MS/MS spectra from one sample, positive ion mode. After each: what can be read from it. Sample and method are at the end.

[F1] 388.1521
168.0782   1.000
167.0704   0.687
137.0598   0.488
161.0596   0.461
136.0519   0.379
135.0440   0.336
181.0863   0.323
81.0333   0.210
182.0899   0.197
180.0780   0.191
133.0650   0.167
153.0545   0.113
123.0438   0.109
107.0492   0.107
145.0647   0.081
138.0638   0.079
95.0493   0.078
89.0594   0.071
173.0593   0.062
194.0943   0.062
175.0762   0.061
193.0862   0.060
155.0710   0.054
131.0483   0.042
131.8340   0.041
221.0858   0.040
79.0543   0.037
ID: Low-mass fragments fit 167.0704 C9H11O3+, 153.0545 C8H9O3+, 137.0598 C8H9O2+, 123.0438 C7H7O2+, 107.0492 C7H7O+, 95.0493 C6H7O+, 89.0594 C4H9O2+, 81.0333 C5H5O+. tR 452 s.

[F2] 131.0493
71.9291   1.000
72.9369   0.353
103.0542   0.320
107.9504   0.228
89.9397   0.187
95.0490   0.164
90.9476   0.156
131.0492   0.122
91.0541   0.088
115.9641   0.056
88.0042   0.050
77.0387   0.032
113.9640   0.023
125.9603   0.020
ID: The ion is C9H7O+. Much of the strong signal is not assigned to this ion. tR 459 s.

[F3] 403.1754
167.0705   1.000 = C9H11O3+
151.0756   0.399 = C9H11O2+
177.0914   0.271 = C11H13O2+
181.0862   0.213 = C10H13O3+
307.8969   0.055
72.9736   0.054
347.8147   0.054
342.9086   0.046
ID: Tentatively COc1ccc(CC2COC(=O)C2Cc2cc(OC)c(O)c(OC)c2)cc1OC or a related isomer (C22H26O7, [M+H]+). tR 471 s.
Structure candidates for C22H26O7 [M+H]+, most likely first: 0.27 COc1ccc(CC2COC(=O)C2Cc2cc(OC)c(O)c(OC)c2)cc1OC; 0.73 something else

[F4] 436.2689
181.0861   1.000 = C10H13O3+
151.0753   0.703 = C9H11O2+
135.0440   0.191 = C8H7O2+
152.0795   0.056
207.1018   0.041 = C12H15O3+
166.0609   0.033
217.1224   0.028
115.1472   0.025
ID: Tentatively COCC(Cc1ccc(OC)c(OC)c1)C(COC)Cc1ccc(OC)c(OC)c1 or a related isomer (C24H34O6, [M+NH4]+). tR 478 s.
Structure candidates for C24H34O6 [M+NH4]+, most likely first: 0.26 COCC(Cc1ccc(OC)c(OC)c1)C(COC)Cc1ccc(OC)c(OC)c1; 0.74 something else

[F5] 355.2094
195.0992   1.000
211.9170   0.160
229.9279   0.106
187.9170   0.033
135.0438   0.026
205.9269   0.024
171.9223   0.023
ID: Unassigned. tR 461 s.

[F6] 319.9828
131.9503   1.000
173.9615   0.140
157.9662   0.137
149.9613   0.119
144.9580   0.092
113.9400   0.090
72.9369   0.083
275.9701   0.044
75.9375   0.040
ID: Reads as inorganic or metal-containing ion. tR 445 s.

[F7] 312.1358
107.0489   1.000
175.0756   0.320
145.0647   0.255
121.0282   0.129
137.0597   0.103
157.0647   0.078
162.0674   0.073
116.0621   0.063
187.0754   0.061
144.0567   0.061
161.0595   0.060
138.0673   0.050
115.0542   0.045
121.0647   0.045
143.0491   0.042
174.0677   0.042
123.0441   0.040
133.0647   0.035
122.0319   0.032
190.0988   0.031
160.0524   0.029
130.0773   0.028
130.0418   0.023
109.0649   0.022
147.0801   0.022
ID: Tentative formulas, best first: C15H23NO4P+ (97% of fragment height). If C15H23NO4P+: fragment formulas: 157.0647 C11H9O+, 145.0647 C10H9O+, 143.0491 C10H7O+, 121.0647 C8H9O+, 115.0542 C9H7+, 107.0489 C7H7O+. tR 450 s.

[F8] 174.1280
55.9343   1.000
132.0807   0.652 = C9H10N+
56.9347   0.469
118.0652   0.457 = C8H8N+
174.1283   0.271 = precursor
82.0650   0.176 = C5H8N+
72.9368   0.169
145.0890   0.164 = C10H11N+•
159.1043   0.162 = C11H13N+•
144.0807   0.159 = C10H10N+
117.0573   0.146 = C8H7N+•
106.0650   0.146 = C7H8N+
90.9479   0.129
91.0541   0.110 = C7H7+
107.9501   0.107
96.9606   0.107
172.0573   0.096
129.9511   0.094
71.9291   0.093
74.9454   0.091
130.0652   0.088 = C9H8N+
158.0968   0.087 = C11H12N+
130.9665   0.083
131.0728   0.082
128.9503   0.074
57.0698   0.072 = C4H9+
105.9346   0.063
89.9397   0.062
ID: Ion C12H16N+, likely [M+H]+ of C12H15N; structure open. tR 475 s.
Structure candidates for C12H15N [M+H]+, most likely first: 0.45 2,2,4-Trimethyl-1,2-dihydroquinoline, CC1=CC(C)(C)Nc2ccccc21; 0.06 2,2,3-trimethyl-1H-quinoline, CC1=Cc2ccccc2NC1(C)C; 0.49 something else

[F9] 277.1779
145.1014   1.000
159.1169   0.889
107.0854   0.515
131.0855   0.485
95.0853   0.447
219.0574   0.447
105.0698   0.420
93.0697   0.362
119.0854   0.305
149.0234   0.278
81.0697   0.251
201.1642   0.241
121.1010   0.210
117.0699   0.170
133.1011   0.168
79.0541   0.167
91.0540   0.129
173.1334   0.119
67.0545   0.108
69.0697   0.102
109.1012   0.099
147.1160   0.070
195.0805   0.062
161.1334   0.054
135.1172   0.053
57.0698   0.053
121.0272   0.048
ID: Low-mass fragments fit 159.1169 C12H15+, 135.1172 C10H15+, 133.1011 C10H13+, 131.0855 C10H11+, 121.1010 C9H13+, 119.0854 C9H11+, 117.0699 C9H9+, 109.1012 C8H13+, 107.0854 C8H11+, 105.0698 C8H9+, 95.0853 C7H11+, 93.0697 C7H9+, 91.0540 C7H7+, 81.0697 C6H9+, 79.0541 C6H7+, 69.0697 C5H9+, 67.0545 C5H7+, 57.0698 C4H9+. tR 469 s.

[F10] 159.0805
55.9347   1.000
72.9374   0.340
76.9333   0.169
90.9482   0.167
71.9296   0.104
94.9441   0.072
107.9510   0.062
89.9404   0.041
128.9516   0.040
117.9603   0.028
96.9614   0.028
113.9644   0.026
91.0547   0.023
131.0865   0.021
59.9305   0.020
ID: Tentative composition C11H11O+. May be an in-source fragment. Much of the strong signal is not assigned to this ion. tR 459 s.

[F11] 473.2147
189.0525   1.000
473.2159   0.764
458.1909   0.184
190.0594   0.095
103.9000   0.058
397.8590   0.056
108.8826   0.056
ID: Tentative formulas, best first: C24H34NaO8+ (71% of fragment height). tR 442 s.

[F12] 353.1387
137.0598   1.000 = C8H9O2+
169.0650   0.292 = C12H9O+
233.0969   0.228 = C17H13O+
261.0916   0.217 = C18H13O2+
161.0598   0.202 = C10H9O2+
151.0755   0.183 = C9H11O2+
215.0862   0.124 = C17H11+
163.0755   0.115 = C10H11O2+
179.0706   0.114 = C10H11O3+
205.1013   0.109 = C16H13+
165.0548   0.094 = C9H9O3+
191.0706   0.092 = C11H11O3+
133.0649   0.091 = C9H9O+
131.0492   0.090 = C9H7O+
162.0677   0.088
218.0736   0.062
209.9222   0.048
190.0779   0.046
149.0600   0.045 = C9H9O2+
105.0699   0.039
109.0645   0.033
232.0888   0.032
203.0869   0.030
141.0701   0.030
122.0360   0.028
147.0445   0.023
243.0809   0.023
146.0365   0.023
187.0757   0.022
103.0541   0.021
130.0415   0.021
ID: Tentative composition C21H21O5+. tR 461 s.

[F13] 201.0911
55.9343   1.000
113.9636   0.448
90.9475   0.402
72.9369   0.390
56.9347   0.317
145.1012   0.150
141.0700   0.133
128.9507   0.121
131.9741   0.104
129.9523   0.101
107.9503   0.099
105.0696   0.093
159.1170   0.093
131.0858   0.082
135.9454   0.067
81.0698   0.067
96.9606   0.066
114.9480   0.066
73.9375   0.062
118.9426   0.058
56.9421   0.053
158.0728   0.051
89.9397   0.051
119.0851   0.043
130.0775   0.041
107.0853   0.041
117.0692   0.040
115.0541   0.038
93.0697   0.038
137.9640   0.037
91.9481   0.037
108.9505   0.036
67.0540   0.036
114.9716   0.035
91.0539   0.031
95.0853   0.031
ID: The ion is C13H13O2+. Another ion of the same compound would help confirm this. Much of the strong signal is not assigned to this ion. tR 450 s.

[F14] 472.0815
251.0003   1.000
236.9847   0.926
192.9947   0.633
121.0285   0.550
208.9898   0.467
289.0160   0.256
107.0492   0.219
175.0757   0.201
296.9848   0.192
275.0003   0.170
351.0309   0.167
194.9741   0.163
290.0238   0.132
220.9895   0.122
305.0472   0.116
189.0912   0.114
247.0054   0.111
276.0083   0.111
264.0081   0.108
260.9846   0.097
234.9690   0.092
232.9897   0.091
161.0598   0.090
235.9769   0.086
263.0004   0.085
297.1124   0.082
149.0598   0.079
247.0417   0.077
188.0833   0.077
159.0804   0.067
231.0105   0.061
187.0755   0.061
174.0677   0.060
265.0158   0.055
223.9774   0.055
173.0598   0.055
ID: Reads as calcium adduct ion (CaC17H24N2O9S+). tR 449 s.

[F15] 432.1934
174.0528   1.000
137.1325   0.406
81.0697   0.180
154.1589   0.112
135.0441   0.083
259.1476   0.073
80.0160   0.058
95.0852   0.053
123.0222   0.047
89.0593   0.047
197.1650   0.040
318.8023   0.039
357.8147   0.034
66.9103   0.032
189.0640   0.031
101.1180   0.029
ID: Low-mass fragments fit 154.1589 C10H20N+, 137.1325 C10H17+, 95.0852 C7H11+, 81.0697 C6H9+. tR 466 s.

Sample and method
Source: Piper
Acquired on: Orbitrap ID-X
Preparation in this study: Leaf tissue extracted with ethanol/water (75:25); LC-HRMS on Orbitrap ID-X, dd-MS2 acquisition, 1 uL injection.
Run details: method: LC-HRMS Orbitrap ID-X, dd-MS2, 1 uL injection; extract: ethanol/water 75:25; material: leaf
Title: Piper Plants LC-HRMS Screening
MassIVE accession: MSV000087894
